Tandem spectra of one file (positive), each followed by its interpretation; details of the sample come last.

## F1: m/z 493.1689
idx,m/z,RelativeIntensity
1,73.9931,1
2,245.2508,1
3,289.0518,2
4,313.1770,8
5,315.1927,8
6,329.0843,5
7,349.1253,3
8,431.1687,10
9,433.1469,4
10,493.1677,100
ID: Ion formula probably C22H30NaO11+. Estimated probability 0.73. Elutes at 327 s.
Assigned peaks: m/z 289.0518 C9H14NaO9+ | m/z 313.1770 C18H26NaO3+ | m/z 315.1927 C18H28NaO3+ | m/z 329.0843 C12H18NaO9+ | m/z 349.1253 C16H22NaO7+ | m/z 431.1687 C21H28NaO8+ (loss of CH2O3) | m/z 433.1469 C20H26NaO9+ (loss of C2H4O2) | m/z 493.1677 C22H30NaO11+ precursor

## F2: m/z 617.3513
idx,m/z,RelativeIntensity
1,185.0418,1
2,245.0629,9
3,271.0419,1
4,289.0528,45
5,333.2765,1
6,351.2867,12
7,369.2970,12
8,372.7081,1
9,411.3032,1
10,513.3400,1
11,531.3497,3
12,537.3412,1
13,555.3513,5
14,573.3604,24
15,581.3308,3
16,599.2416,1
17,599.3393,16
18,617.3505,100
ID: Likely formula C29H54O12 ([M+Na]+, ion C29H54NaO12+). Estimated probability 0.88. Elutes at 337 s.
Assigned peaks: m/z 245.0629 C8H14NaO7+ | m/z 289.0528 C9H14NaO9+ | m/z 351.2867 C20H40NaO3+ | m/z 369.2970 C20H42NaO4+ | m/z 531.3497 C26H52NaO9+ (loss of C3H2O3) | m/z 555.3513 C28H52NaO9+ (loss of CH2O3) | m/z 573.3604 C28H54NaO10+ (loss of CO2) | m/z 599.3393 C29H52NaO11+ (loss of H2O) | m/z 617.3505 C29H54NaO12+ precursor

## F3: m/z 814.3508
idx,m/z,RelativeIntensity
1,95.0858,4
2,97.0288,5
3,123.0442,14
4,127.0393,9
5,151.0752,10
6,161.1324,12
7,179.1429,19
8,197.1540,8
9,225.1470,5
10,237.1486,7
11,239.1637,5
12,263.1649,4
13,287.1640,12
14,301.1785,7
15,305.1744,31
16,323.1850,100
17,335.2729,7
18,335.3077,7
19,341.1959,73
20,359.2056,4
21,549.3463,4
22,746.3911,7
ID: Small ions: 161.1324 C12H17+, 123.0442 C7H7O2+. Elutes at 336 s.

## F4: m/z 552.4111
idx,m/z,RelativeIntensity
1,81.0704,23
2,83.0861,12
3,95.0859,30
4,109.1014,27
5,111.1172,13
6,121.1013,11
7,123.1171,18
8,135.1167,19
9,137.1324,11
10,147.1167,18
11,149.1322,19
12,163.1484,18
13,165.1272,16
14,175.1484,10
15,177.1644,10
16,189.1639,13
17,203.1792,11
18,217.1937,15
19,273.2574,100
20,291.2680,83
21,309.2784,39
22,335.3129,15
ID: Small ions: 163.1484 C12H19+, 149.1322 C11H17+, 147.1167 C11H15+, 137.1324 C10H17+, 135.1167 C10H15+, 123.1171 C9H15+, 121.1013 C9H13+, 111.1172 C8H15+, 109.1014 C8H13+, 95.0859 C7H11+, 83.0861 C6H11+, 81.0704 C6H9+. Elutes at 332 s.

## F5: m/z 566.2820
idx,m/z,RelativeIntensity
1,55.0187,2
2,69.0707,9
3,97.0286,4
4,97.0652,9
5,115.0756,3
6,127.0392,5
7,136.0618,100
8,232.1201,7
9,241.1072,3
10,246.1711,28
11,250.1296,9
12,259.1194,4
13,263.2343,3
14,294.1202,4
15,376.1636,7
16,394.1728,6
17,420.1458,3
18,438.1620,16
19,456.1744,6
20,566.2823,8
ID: Small ions: 97.0652 C6H9O+, 69.0707 C5H9+. Elutes at 330 s.

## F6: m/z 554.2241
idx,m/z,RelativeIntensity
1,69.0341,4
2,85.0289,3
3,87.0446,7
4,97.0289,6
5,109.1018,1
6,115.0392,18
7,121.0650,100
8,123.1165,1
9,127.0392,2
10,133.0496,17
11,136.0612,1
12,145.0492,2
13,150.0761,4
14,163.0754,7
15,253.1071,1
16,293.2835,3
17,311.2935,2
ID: Likely formula C26H32O12 ([M+NH4]+, ion C26H36NO12+). This scan alone may not settle the call. Estimated probability 0.81. Elutes at 333 s.
Assigned peaks: m/z 87.0446 C4H7O2+ | m/z 97.0289 C5H5O2+ | m/z 115.0392 C5H7O3+ | m/z 121.0650 C8H9O+ | m/z 133.0496 C5H9O4+ | m/z 150.0761 C5H12NO4+ | m/z 163.0754 C10H11O2+

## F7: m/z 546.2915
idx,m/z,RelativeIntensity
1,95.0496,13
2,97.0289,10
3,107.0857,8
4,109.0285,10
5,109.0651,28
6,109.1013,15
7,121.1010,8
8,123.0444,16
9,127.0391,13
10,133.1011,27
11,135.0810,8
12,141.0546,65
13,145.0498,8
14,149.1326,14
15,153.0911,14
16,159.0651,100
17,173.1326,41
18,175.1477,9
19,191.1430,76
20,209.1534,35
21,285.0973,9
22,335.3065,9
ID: Ion formula probably C26H44NO11+. Estimated probability 0.85. Elutes at 334 s.
Assigned peaks: m/z 95.0496 C6H7O+ | m/z 97.0289 C5H5O2+ | m/z 107.0857 C8H11+ | m/z 109.0285 C6H5O2+ | m/z 109.0651 C7H9O+ | m/z 109.1013 C8H13+ | m/z 121.1010 C9H13+ | m/z 123.0444 C7H7O2+ | m/z 133.1011 C10H13+ | m/z 135.0810 C9H11O+ | m/z 141.0546 C7H9O3+ | m/z 145.0498 C6H9O4+ | m/z 149.1326 C11H17+ | m/z 153.0911 C9H13O2+ | m/z 159.0651 C7H11O4+ | m/z 173.1326 C13H17+ | m/z 175.1477 C13H19+ | m/z 191.1430 C13H19O+ | m/z 209.1534 C13H21O2+ | m/z 285.0973 C13H17O7+

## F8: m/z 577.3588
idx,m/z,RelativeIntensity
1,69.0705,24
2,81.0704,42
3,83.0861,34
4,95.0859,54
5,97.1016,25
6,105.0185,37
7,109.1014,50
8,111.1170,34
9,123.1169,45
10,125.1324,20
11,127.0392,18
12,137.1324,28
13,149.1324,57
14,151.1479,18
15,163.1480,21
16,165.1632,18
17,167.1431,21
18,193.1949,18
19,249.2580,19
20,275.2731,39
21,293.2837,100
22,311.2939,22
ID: Ranked ion formulas (unconfirmed): C29H53O11+ 0.78. If right, neutral C29H52O11, [M+H]+. Under C29H53O11+: main product ions: 311.2939 C20H39O2+, 293.2837 C20H37O+, 275.2731 C20H35+, 249.2580 C18H33+, 193.1949 C14H25+, 167.1431 C11H19O+, 165.1632 C12H21+, 163.1480 C12H19+, 151.1479 C11H19+, 149.1324 C11H17+, 137.1324 C10H17+, 125.1324 C9H17+, 123.1169 C9H15+, 111.1170 C8H15+, 109.1014 C8H13+, 105.0185 C3H5O4+, 97.1016 C7H13+, 95.0859 C7H11+, 83.0861 C6H11+, 81.0704 C6H9+, 69.0705 C5H9+. Elutes at 336 s.

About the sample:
Organism: Origanum
Instrument: Orbitrap Fusion
Material: leaf
Setting: botanical garden, adult live plants
Study: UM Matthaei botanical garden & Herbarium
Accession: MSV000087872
